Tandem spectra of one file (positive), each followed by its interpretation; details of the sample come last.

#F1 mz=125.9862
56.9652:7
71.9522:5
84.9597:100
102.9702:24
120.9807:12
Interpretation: Likely calcium adduct ion: CaC3H4NO2+. Retention 112 s.

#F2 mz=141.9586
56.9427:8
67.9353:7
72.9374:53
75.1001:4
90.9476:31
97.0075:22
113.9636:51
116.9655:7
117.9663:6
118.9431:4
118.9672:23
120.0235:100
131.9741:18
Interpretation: Likely inorganic or metal-containing ion. Retention 112 s.

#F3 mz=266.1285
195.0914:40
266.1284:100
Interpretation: C16H16N3O+; most likely C16H15N3O as [M+H]+. No structure assigned. Retention 144 s.
Annotated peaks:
  m/z 195.0914 C13H11N2+
  m/z 266.1284 C16H16N3O+ precursor

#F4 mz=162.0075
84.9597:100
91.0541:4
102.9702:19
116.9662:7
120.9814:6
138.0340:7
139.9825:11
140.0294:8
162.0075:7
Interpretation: Likely inorganic or metal-containing ion. Retention 128 s.

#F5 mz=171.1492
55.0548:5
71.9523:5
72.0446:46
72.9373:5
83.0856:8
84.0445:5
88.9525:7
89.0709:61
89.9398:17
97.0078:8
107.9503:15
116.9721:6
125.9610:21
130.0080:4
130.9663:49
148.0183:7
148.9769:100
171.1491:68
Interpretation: Ion formula probably C9H19N2O+. Retention 117 s.

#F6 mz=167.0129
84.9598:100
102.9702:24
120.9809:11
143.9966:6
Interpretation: Likely inorganic or metal-containing ion. Retention 124 s.

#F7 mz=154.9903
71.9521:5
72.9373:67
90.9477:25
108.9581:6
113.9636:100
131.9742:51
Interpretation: Likely inorganic or metal-containing ion. Retention 139 s.

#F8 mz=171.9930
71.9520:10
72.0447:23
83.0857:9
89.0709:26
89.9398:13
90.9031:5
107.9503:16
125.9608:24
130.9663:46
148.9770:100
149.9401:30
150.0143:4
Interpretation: Likely inorganic or metal-containing ion. Retention 120 s.

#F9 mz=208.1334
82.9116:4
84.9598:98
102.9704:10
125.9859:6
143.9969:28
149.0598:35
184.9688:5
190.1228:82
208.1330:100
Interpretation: Ion formula C12H18NO2+; adduct and structure open. A better scan would help confirm this. Retention 130 s.

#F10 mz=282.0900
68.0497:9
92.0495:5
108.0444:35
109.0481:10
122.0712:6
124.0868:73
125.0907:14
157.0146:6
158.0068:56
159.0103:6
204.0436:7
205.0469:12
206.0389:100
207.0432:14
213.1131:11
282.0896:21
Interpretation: Low-mass fragments fit 124.0868 C6H10N3+, 122.0712 C6H8N3+, 108.0444 C6H6NO+, 92.0495 C6H6N+, 68.0497 C4H6N+. Retention 142 s.

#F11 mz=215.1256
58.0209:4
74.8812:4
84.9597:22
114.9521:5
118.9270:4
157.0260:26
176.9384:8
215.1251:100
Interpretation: Likely inorganic or metal-containing ion. A better scan would help confirm this. Retention 121 s.

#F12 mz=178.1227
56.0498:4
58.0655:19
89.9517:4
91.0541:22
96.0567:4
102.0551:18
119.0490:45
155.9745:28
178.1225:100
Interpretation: C11H16NO+; most likely C11H16NO as [M]+. No structure assigned. Retention 109 s.
Annotated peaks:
  m/z 56.0498 C3H6N+
  m/z 58.0655 C3H8N+
  m/z 91.0541 C7H7+
  m/z 119.0490 C8H7O+
  m/z 178.1225 C11H16NO+ precursor
Chance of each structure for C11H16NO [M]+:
  0.18 (2-formylphenyl)methyl-trimethylazanium, C[N+](C)(C)Cc1ccccc1C=O
  0.14 trimethyl(phenacyl)azanium, C[N+](C)(C)CC(=O)c1ccccc1
  0.12 (3-formylphenyl)methyl-trimethylazanium, C[N+](C)(C)Cc1cccc(C=O)c1
  0.10 (4-formylphenyl)methyl-trimethylazanium, C[N+](C)(C)Cc1ccc(C=O)cc1
  0.46 not listed

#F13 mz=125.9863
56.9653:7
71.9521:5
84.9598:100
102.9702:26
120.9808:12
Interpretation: Likely calcium adduct ion: CaC3H4NO2+. Retention 145 s.

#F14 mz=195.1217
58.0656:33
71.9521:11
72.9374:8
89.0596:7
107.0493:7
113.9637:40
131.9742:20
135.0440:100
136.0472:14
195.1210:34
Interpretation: Ion formula probably C11H16NO2+. What was isolated is the M+1 isotope of that ion. Retention 130 s.

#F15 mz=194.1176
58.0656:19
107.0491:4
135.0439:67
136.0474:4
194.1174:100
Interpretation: [M]+ of C11H16NO2; a weak lead is (4-carboxyphenyl)methyl-trimethylazanium, C[N+](C)(C)Cc1ccc(C(=O)O)cc1 or something close to it. Retention 127 s.
Annotated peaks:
  m/z 58.0656 C3H8N+
  m/z 107.0491 C7H7O+
  m/z 135.0439 C8H7O2+
  m/z 194.1174 C11H16NO2+ precursor
Chance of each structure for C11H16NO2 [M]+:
  0.40 (4-carboxyphenyl)methyl-trimethylazanium, C[N+](C)(C)Cc1ccc(C(=O)O)cc1
  0.06 (3-carboxyphenyl)methyl-trimethylazanium, C[N+](C)(C)Cc1cccc(C(=O)O)c1
  0.54 not listed

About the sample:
Organism: Homo sapiens
Mass spectrometer: Q Exactive
Sample metadata: method: C18 positive mode Q Exactive; time: Visit2; extract: methanol-water (4:1); material: blood plasma; clinical group: sleep deprivation; sampling clock time: 11:15
Project: ONR Primary - Human-Plasma
